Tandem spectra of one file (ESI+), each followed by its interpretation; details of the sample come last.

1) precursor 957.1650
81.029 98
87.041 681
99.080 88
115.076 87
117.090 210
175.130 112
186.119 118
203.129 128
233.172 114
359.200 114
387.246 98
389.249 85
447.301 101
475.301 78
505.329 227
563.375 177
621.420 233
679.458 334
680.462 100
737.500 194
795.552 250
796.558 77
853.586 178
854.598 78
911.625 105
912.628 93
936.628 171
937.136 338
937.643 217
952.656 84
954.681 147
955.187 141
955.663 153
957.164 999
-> Fragments with one fitting formula: 115.076 C6H11O2+, 99.080 C6H11O+. RT 9.9 min.

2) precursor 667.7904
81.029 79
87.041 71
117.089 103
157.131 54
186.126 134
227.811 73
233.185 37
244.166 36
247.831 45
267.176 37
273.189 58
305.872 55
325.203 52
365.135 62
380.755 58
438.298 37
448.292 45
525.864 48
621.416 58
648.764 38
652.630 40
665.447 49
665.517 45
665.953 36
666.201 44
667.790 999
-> Reads as inorganic or metal-containing ion. This scan alone may not settle the call. (p = 0.78). RT 9.9 min.

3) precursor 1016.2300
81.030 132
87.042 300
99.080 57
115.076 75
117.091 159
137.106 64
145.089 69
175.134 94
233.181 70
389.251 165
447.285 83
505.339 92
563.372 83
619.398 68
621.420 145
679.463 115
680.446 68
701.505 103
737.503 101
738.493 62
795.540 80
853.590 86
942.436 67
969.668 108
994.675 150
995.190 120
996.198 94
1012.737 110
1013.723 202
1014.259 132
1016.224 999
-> Fragments with one fitting formula: 117.091 C6H13O2+, 99.080 C6H11O+. RT 10.2 min.

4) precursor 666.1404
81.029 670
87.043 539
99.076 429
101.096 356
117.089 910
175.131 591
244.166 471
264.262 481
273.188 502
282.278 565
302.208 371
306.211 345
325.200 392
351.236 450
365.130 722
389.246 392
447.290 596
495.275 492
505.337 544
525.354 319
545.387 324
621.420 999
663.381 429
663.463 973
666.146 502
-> Reads as inorganic or metal-containing ion. This scan alone may not settle the call. (p = 0.78). RT 9.9 min.

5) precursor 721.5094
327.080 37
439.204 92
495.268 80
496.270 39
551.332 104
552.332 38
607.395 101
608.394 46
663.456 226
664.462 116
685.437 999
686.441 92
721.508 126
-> Tentative composition C44H70N2O4P+. This ion alone may not settle the call. Some main peaks are unassigned, so the spectrum may be mixed. RT 10.3 min.

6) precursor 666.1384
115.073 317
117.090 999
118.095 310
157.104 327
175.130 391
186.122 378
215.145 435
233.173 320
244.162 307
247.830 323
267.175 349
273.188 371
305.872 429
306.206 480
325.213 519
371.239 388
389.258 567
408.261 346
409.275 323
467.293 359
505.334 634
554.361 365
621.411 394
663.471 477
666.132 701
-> Reads as inorganic or metal-containing ion. This scan alone may not settle the call. (p = 0.78). RT 10.0 min.

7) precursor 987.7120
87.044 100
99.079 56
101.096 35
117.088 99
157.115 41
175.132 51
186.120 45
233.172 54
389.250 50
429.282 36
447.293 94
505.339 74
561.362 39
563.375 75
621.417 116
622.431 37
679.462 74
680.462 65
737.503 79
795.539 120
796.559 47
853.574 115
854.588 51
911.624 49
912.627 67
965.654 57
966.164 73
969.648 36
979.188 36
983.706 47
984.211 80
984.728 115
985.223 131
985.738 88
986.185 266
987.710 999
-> Fragments with one fitting formula: 101.096 C6H13O+, 87.044 C4H7O2+. RT 10.0 min.

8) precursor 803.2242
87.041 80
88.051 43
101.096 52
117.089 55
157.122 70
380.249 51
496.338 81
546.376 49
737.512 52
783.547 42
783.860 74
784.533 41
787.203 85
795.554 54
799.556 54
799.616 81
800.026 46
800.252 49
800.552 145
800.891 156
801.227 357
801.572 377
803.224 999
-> Fragments with one fitting formula: 157.122 C9H17O2+, 101.096 C6H13O+. RT 10.2 min.

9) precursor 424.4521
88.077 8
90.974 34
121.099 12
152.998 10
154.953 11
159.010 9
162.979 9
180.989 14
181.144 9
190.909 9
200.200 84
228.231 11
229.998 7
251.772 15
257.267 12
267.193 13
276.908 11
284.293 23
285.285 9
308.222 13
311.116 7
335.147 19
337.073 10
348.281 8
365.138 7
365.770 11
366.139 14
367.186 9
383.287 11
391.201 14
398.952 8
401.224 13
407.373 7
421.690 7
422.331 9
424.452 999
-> Tentative composition C28H58NO+. This scan alone may not settle the call. RT 9.9 min.

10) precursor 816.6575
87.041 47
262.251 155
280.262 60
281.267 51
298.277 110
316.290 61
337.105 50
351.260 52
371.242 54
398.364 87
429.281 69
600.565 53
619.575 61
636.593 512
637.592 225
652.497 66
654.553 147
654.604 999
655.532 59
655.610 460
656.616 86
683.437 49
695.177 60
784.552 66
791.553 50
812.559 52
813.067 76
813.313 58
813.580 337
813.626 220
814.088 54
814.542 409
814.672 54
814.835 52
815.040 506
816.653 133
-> C46H90NO10+; most likely C46H89NO10 as [M+H]+. No structure assigned. This scan alone may not settle the call. (p = 0.90). RT 9.9 min.
Peaks:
280.262: C18H34NO+
371.242: C20H35O6+
636.593: C40H78NO4+ (C6H12O6 lost)
637.592: C44H77O2+ (C2H13NO8 lost)
652.497: C34H70NO10+ (C12H20 lost)
654.553: C43H74O4+•
654.604: C40H80NO5+ (C6H10O5 lost)
816.653: precursor

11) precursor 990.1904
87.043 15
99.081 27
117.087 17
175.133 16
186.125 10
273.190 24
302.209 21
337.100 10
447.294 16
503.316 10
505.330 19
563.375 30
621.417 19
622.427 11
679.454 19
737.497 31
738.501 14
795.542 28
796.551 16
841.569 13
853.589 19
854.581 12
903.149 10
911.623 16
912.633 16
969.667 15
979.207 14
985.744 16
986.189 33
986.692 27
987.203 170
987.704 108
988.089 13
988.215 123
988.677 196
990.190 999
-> Fragments with one fitting formula: 99.081 C6H11O+, 87.043 C4H7O2+. RT 10.0 min.

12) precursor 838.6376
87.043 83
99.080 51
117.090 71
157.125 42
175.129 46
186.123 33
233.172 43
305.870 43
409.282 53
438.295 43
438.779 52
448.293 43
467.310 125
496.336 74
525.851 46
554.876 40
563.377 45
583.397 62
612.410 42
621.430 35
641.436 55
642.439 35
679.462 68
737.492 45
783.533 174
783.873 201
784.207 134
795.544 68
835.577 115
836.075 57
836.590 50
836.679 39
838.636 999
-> Tentative composition C46H89NNaO10+. This ion alone may not settle the call. RT 9.9 min.

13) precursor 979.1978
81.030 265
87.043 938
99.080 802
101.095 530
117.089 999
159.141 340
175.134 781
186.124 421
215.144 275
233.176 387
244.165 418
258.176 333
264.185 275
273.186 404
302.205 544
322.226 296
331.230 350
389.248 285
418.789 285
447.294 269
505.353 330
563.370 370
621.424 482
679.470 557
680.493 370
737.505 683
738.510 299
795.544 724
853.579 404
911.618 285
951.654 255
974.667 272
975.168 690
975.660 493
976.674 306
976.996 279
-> Fragments with one fitting formula: 99.080 C6H11O+, 87.043 C4H7O2+. RT 10.0 min.

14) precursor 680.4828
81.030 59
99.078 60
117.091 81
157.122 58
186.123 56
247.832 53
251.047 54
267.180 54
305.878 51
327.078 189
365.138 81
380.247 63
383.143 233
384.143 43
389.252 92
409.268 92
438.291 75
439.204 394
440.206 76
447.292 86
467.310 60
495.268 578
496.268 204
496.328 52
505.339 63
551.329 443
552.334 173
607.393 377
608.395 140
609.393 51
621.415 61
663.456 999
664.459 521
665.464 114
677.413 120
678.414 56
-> Tentative composition C42H67NO4P+. This scan alone may not settle the call. RT 10.3 min.

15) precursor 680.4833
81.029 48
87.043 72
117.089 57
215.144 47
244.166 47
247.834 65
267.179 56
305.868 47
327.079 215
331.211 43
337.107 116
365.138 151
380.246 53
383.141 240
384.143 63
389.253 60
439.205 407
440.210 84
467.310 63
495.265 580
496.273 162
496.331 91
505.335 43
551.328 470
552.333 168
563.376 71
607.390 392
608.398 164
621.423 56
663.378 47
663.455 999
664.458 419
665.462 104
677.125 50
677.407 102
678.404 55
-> Ion formula C42H67NO4P+; adduct and structure open. Likely class: Organic phosphoric acids and derivatives. (p = 0.94). RT 10.3 min.
Peaks:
495.265: C30H40O4P+ (C12H27N lost)
496.273: C30H41O4P+•
551.328: C34H48O4P+ (C8H19N lost)
607.390: C38H56O4P+ (C4H11N lost)
608.398: C38H57O4P+•

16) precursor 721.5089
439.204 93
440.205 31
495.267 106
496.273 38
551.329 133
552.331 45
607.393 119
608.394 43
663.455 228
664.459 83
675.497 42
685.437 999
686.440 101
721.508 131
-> Tentative composition C44H70N2O4P+. This ion alone may not settle the call. Some main peaks are unassigned, so the spectrum may be mixed. RT 10.3 min.

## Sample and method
Species: Homo sapiens
Instrument: maXis
Material: feces
Title: Danone fermentation study
Accession: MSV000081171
